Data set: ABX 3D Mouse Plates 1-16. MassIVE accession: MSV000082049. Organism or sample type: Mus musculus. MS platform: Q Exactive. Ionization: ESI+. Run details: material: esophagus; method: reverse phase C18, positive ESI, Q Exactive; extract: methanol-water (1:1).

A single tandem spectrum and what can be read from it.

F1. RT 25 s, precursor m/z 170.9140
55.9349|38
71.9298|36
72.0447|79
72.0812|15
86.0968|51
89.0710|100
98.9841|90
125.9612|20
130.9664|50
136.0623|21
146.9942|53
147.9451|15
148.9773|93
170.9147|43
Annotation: No confident match or formula.
